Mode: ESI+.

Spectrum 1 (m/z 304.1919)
#1 135.0808 / 100 = C9H11O+
#2 304.1914 / 76 = C18H26NO3+ precursor
#3 287.1634 / 49 = C18H23O3+
#4 107.0500 / 22 = C7H7O+
#5 113.0598 / 21 = C6H9O2+
#6 193.1215 / 19 = C12H17O2+
#7 262.9836 / 10
#8 175.0142 / 6
#9 77.0396 / 5 = C6H5+
#10 95.0897 / 5
#11 199.1788 / 5
#12 287.2107 / 4
#13 133.0648 / 3
#14 175.1103 / 3
#15 88.1161 / 3
#16 99.0142 / 2
#17 151.0808 / 2
Interpretation: Ion formula probably C18H26NO3+. Class: Benzene and substituted derivatives. Confidence 0.59. Observed at 73 s.
Possible structures for C18H22O3 [M+NH4]+ (probability): 4-[2-[4-(2-hydroxypropoxy)phenyl]propan-2-yl]phenol, CC(O)COc1ccc(C(C)(C)c2ccc(O)cc2)cc1, p=18%; none of these, p=82%

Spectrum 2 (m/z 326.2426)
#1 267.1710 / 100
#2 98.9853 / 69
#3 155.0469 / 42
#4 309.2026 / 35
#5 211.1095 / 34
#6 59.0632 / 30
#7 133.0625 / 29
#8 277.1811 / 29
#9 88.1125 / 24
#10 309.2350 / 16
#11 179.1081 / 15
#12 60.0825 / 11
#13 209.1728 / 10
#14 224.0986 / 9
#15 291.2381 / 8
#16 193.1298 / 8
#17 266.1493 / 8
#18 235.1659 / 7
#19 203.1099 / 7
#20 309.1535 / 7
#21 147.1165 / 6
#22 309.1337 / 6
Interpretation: Neutral losses: C3H9N to 267.1710. Small ions: 147.1165 C11H15+, 88.1125 C5H14N+. No formula scored well. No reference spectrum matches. Observed at 68 s.

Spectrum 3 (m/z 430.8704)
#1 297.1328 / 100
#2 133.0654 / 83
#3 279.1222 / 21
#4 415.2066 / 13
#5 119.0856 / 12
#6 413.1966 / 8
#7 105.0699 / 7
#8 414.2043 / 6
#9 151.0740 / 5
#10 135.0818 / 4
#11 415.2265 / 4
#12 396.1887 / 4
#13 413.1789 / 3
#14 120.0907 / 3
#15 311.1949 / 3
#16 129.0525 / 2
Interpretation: Small ions: 119.0856 C9H11+, 105.0699 C8H9+. No formula scored well. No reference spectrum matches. Observed at 36 s.

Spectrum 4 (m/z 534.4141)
#1 499.3776 / 100 = C32H51O4+
#2 517.3876 / 75 = C32H53O5+
#3 526.3489 / 44
#4 481.3669 / 22 = C32H49O3+
#5 463.3471 / 19
#6 467.2625 / 15
#7 463.3728 / 15
#8 475.2489 / 14
#9 517.2133 / 13
#10 184.0732 / 11 = C9H12O4+•
#11 403.2913 / 10
#12 401.2713 / 9
#13 279.2265 / 9
#14 271.2025 / 9
#15 88.1129 / 9 = C5H14N+
#16 453.3741 / 8 = C31H49O2+
#17 467.2849 / 8
#18 517.1941 / 8
#19 367.2673 / 8
#20 403.2774 / 7
#21 483.2368 / 7
#22 517.2638 / 7
Interpretation: Ion formula probably C32H56NO5+. Confidence 0.80. Observed at 74 s.

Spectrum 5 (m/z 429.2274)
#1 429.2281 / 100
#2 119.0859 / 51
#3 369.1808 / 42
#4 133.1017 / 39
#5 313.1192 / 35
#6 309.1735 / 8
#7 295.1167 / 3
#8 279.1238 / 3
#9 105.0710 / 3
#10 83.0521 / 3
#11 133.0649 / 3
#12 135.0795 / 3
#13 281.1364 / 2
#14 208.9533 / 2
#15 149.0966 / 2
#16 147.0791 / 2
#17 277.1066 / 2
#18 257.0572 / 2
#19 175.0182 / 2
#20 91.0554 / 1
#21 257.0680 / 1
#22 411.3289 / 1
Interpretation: Small ions: 133.1017 C10H13+, 119.0859 C9H11+. No formula scored well. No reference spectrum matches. Observed at 47 s.

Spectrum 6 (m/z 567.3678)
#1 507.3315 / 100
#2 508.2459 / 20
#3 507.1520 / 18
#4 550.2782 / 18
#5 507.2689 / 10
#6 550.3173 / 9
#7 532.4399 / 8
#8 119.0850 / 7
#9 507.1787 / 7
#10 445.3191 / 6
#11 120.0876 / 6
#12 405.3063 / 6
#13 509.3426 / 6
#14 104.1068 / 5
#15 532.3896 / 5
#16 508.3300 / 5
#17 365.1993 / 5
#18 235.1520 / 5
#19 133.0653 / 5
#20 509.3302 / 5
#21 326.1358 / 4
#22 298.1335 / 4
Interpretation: Small ions: 119.0850 C9H11+, 104.1068 C5H14NO+. No formula scored well. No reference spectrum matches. Observed at 89 s.

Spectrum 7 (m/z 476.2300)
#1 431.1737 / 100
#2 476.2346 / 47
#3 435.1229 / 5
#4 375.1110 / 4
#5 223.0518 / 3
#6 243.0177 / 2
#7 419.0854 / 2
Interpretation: Neutral losses: C2H7N to 431.1737. Formula candidates: C22H38NO8S+ (score 0.18, explains 70%). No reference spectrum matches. Observed at 86 s.

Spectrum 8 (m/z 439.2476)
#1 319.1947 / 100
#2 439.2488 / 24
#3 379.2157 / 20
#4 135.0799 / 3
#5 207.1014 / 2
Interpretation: No formula scored well. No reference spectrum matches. Observed at 112 s.

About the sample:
Sample origin: Homo sapiens
Clinical group: scleroderma, low risk of PAH
Method: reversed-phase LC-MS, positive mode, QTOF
Material: plasma
Treatment: rest
Title: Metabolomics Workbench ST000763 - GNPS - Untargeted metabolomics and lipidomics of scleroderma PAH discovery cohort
